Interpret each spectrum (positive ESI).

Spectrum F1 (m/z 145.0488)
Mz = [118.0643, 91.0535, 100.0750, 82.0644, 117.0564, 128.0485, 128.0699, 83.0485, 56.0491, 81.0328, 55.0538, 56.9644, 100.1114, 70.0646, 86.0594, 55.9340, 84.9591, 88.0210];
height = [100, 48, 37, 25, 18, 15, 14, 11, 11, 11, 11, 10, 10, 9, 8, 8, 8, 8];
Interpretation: Tentative composition C6H9O4+. Much of the strong signal is not assigned to this ion. Eluted at 7.6 min.

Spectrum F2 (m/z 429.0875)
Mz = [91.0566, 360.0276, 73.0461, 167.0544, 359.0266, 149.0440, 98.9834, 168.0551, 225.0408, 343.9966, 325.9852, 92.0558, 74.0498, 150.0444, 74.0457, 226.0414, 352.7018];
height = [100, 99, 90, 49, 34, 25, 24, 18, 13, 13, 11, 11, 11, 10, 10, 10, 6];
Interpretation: Reads as siloxane background ion. This scan alone may not settle the call. Eluted at 7.6 min.

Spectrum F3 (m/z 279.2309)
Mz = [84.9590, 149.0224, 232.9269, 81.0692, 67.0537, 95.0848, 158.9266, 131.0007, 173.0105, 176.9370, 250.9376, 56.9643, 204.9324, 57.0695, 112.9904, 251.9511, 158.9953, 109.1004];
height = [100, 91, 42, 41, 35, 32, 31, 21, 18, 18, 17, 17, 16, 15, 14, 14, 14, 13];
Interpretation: Tentative composition C18H31O2+. Much of the strong signal is not assigned to this ion. Eluted at 7.6 min.

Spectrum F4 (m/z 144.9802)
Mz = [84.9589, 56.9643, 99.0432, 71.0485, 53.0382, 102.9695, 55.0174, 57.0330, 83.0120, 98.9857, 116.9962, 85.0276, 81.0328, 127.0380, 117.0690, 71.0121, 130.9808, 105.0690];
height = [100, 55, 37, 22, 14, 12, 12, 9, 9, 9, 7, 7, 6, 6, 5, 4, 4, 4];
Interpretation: Losses from the precursor: C2H2O to 102.9695, C2H4O2 to 84.9589. By mass alone: 83.0120 C4H3O2+. Formula: undetermined. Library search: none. Eluted at 7.5 min.

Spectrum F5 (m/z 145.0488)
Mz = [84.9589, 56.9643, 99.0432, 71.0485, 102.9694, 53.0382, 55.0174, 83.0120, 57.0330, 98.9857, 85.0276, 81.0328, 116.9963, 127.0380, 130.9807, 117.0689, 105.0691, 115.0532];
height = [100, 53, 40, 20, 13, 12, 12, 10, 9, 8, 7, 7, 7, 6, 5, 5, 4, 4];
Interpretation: Ion formula C6H9O4+; adduct and structure open. Much of the strong signal is not assigned to this ion. Eluted at 7.5 min.

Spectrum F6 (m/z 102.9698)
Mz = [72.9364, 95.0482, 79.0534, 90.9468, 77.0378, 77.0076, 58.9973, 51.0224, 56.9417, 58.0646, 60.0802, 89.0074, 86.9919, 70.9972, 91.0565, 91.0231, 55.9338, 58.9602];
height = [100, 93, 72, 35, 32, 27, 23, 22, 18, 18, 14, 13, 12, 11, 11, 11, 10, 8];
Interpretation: Formula: undetermined. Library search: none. Eluted at 7.5 min.

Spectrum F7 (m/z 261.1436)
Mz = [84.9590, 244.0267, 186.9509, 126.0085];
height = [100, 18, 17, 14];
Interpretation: Ion formula C11H21N2O5+; adduct and structure open. This scan alone may not settle the call. Much of the strong signal is not assigned to this ion. Eluted at 7.5 min.

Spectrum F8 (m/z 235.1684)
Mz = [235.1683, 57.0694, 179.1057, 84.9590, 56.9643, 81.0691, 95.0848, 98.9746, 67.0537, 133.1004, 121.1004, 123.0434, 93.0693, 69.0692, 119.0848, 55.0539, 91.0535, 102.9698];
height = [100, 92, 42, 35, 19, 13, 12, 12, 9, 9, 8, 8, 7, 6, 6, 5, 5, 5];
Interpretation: Tentatively 3,5-Ditert-butyl-4-hydroxybenzaldehyde, CC(C)(C)c1cc(C=O)cc(C(C)(C)C)c1O or a related isomer (C15H22O2, [M+H]+). Eluted at 7.6 min.
Chance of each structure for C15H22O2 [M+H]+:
  3,5-Ditert-butyl-4-hydroxybenzaldehyde, CC(C)(C)c1cc(C=O)cc(C(C)(C)C)c1O 0.36
  3,5-Di-tert-butylsalicylaldehyde, CC(C)(C)c1cc(C=O)c(O)c(C(C)(C)C)c1 0.12
  other 0.52
Annotated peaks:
  55.0539 C4H7+
  57.0694 C4H9+
  67.0537 C5H7+
  69.0692 C5H9+
  81.0691 C6H9+
  91.0535 C7H7+
  93.0693 C7H9+
  95.0848 C7H11+
  119.0848 C9H11+
  121.1004 C9H13+
  123.0434 C7H7O2+
  133.1004 C10H13+
  179.1057 C11H15O2+ (loss of C4H8)
  235.1683 precursor

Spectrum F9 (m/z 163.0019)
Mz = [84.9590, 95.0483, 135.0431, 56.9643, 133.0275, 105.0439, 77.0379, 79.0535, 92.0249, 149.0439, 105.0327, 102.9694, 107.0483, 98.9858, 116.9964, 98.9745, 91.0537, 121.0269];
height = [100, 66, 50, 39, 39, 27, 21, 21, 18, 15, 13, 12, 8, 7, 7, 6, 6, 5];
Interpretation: Reads as calcium adduct ion (CaC2H7N2O4+). Eluted at 7.6 min.

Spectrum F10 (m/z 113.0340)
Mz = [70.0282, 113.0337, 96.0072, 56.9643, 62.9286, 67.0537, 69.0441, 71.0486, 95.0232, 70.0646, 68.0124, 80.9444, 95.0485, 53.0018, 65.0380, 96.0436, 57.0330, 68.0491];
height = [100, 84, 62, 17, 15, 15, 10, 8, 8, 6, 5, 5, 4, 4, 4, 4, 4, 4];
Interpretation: Tentatively Uracil, O=c1cc[nH]c(=O)[nH]1 (C4H4N2O2, [M+H]+). Eluted at 7.6 min.
Chance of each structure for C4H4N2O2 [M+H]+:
  Uracil, O=c1cc[nH]c(=O)[nH]1 0.60
  other 0.40
Annotated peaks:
  53.0018 C3HO+ (loss of CH4N2O)
  68.0124 C3H2NO+ (loss of CH3NO)
  69.0441 C3H5N2+ (loss of CO2)
  70.0282 C3H4NO+ (loss of HNCO)
  95.0232 C4H3N2O+ (loss of H2O)
  96.0072 C4H2NO2+ (loss of NH3)
  113.0337 precursor

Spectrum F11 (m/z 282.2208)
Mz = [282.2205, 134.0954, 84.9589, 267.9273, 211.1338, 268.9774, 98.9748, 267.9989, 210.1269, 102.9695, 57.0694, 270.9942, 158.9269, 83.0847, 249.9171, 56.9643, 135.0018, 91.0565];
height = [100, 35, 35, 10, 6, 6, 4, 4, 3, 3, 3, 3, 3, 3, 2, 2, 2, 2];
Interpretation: Ion formula C20H28N+; adduct and structure open. Eluted at 7.5 min.

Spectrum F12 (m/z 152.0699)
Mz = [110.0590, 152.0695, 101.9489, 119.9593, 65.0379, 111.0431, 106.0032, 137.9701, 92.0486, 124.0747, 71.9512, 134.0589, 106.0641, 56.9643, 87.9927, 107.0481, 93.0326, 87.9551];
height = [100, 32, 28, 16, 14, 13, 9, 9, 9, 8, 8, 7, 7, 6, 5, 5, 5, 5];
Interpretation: C8H10NO2+; most likely C8H9NO2 as [M+H]+. No structure assigned. Eluted at 7.6 min.
Chance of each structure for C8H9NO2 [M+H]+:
  Acetaminophen, CC(=O)Nc1ccc(O)cc1 0.36
  other 0.64
Annotated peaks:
  65.0379 C5H5+ (loss of C3H5NO2)
  92.0486 C6H6N+ (loss of C2H4O2)
  93.0326 C6H5O+ (loss of C2H5NO)
  106.0641 C7H8N+ (loss of CH2O2)
  107.0481 C7H7O+ (loss of CH3NO)
  110.0590 C6H8NO+ (loss of C2H2O)
  111.0431 C6H7O2+ (loss of C2H3N)
  124.0747 C7H10NO+ (loss of CO)
  134.0589 C8H8NO+ (loss of H2O)
  152.0695 precursor

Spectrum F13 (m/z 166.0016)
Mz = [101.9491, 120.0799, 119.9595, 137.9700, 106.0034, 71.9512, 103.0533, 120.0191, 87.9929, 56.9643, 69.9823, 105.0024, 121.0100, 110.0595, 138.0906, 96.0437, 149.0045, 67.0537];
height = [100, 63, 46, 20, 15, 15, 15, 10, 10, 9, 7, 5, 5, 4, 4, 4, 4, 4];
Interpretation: Losses from the precursor: C2H4 to 137.9700, C2H6O to 119.9595. Formula: undetermined. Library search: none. Eluted at 7.6 min.

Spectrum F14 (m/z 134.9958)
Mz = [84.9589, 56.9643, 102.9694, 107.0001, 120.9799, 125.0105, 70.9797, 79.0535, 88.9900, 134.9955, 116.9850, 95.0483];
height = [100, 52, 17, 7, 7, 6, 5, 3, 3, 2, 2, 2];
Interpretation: Reads as calcium adduct ion (CaC2H7O4+). Eluted at 7.5 min.

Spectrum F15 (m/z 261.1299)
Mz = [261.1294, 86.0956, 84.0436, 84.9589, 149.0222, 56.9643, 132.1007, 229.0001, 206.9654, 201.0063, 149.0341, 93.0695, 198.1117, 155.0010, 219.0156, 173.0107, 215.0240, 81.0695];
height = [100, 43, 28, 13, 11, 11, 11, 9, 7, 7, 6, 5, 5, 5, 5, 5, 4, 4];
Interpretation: By mass alone: 132.1007 C6H14NO2+, 93.0695 C7H9+, 86.0956 C5H12N+, 84.0436 C4H6NO+, 81.0695 C6H9+. Formula: undetermined. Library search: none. Eluted at 7.5 min.

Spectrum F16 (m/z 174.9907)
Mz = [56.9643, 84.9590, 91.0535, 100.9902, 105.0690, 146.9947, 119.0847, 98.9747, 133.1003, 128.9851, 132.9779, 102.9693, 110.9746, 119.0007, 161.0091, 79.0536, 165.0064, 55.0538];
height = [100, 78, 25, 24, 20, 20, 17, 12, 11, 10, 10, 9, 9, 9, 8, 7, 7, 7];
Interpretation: Losses from the precursor: CO to 146.9947, CH2O2 to 128.9851, C2H2O3 to 100.9902. Formula: undetermined. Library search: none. Eluted at 7.6 min.

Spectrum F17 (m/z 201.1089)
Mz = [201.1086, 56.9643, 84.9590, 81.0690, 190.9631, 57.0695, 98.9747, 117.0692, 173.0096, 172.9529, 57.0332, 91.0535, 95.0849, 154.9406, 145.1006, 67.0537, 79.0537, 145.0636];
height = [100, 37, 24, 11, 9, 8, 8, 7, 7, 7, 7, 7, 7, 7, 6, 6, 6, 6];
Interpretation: By mass alone: 57.0695 C4H9+. Formula: undetermined. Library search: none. Eluted at 7.6 min.

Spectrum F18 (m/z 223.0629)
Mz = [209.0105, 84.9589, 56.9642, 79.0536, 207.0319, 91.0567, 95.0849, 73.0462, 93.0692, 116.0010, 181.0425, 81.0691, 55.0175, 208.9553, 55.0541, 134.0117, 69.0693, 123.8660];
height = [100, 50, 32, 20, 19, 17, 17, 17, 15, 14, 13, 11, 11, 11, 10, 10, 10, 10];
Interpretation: By mass alone: 95.0849 C7H11+, 93.0692 C7H9+, 81.0691 C6H9+, 79.0536 C6H7+, 69.0693 C5H9+, 55.0541 C4H7+, 55.0175 C3H3O+. Formula: undetermined. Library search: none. Eluted at 7.6 min.

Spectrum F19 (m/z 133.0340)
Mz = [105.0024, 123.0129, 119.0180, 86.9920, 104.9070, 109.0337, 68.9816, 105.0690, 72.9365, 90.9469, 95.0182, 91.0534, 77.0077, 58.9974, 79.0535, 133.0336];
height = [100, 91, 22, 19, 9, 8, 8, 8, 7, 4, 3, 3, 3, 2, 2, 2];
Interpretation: Reads as magnesium adduct ion (MgC3H9O4+). Eluted at 7.5 min.

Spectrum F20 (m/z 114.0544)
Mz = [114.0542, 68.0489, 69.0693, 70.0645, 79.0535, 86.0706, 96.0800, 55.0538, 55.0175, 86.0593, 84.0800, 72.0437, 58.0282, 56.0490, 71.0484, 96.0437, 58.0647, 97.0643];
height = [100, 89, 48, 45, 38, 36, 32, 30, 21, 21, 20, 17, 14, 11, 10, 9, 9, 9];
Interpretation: C5H8NO2+; most likely C5H7NO2 as [M+H]+. No structure assigned. Eluted at 7.5 min.
Annotated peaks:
  55.0175 C3H3O+ (loss of C2H5NO)
  55.0538 C4H7+ (loss of CHNO2)
  56.0490 C3H6N+ (loss of C2H2O2)
  58.0282 C2H4NO+ (loss of C3H4O)
  58.0647 C3H8N+ (loss of C2O2)
  68.0489 C4H6N+ (loss of CH2O2)
  70.0645 C4H8N+ (loss of CO2)
  71.0484 C4H7O+ (loss of HNCO)
  72.0437 C3H6NO+ (loss of C2H2O)
  86.0593 C4H8NO+ (loss of CO)
  96.0437 C5H6NO+ (loss of H2O)
  114.0542 precursor

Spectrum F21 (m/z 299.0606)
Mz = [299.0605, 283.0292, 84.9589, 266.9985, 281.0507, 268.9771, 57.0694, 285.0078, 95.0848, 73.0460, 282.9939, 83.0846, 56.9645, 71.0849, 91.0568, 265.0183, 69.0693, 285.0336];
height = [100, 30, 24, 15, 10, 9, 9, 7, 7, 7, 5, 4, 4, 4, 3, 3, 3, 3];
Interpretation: By mass alone: 95.0848 C7H11+, 83.0846 C6H11+, 71.0849 C5H11+, 69.0693 C5H9+, 57.0694 C4H9+. Formula: undetermined. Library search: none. Eluted at 7.5 min.

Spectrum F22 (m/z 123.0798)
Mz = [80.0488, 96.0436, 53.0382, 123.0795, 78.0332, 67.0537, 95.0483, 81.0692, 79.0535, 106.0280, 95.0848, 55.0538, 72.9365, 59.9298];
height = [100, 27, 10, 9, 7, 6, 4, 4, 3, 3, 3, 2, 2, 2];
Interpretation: Tentative composition C8H11O+. Another ion of the same compound would help confirm this. Much of the strong signal is not assigned to this ion. Eluted at 7.6 min.

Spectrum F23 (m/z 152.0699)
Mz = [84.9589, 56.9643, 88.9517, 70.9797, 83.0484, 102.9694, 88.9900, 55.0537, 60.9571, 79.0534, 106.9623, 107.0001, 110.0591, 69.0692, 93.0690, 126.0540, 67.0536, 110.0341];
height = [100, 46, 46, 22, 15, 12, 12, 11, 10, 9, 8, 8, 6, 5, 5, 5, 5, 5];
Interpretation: Tentative composition C8H10NO2+. Much of the strong signal is not assigned to this ion. Eluted at 7.6 min.

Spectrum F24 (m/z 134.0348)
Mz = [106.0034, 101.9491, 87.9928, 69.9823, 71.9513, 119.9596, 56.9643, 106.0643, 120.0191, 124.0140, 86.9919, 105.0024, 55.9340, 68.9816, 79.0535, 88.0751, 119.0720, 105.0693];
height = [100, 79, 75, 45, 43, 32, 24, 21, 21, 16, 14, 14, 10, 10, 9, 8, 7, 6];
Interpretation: Losses from the precursor: C2H4 to 106.0034, C2H6O to 87.9928. By mass alone: 79.0535 C6H7+. Formula: undetermined. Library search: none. Eluted at 7.6 min.

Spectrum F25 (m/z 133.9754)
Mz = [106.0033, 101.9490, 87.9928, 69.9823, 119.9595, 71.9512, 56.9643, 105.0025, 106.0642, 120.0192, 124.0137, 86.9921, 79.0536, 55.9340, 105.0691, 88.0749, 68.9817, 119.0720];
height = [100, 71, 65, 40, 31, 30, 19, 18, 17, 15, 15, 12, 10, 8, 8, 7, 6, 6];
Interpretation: Losses from the precursor: CH4O to 101.9490. Formula: undetermined. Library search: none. Eluted at 7.6 min.

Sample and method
Source: Homo sapiens
Instrument: Orbitrap Fusion Lumos
Preparation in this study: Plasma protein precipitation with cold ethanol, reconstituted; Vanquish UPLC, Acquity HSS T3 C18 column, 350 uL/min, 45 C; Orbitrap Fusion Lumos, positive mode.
Sample metadata: group: suite 2 material B; method: C18 HSS T3, positive mode; extract: cold ethanol protein precipitation; material: plasma (NIST RM 8231 suite)
Dataset: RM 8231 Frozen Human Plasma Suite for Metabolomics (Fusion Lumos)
